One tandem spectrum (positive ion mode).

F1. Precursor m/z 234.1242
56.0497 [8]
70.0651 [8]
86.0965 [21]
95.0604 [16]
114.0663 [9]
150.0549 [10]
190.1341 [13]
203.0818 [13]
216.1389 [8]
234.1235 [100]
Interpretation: Best ion formula, uncertain: C12H16N3O2+. This spectrum alone may not be enough to confirm it. Observed at 190 s.
Assigned peaks: 234.1235 precursor | 203.0818 C11H11N2O2+ loss of CH5N | 190.1341 C11H16N3+ loss of CO2 | 150.0549 C8H8NO2+ loss of C4H8N2 | 114.0663 C4H8N3O+ | 95.0604 C5H7N2+ | 86.0965 C5H12N+ | 70.0651 C4H8N+ | 56.0497 C3H6N+

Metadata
Species: Mus musculus
Mass spectrometer: Q Exactive
Sample: method: Q Exactive; strain: C57BL/6J; material: feces
Study: Hyperglycemic Gut Antibiotic Resilience
Tags: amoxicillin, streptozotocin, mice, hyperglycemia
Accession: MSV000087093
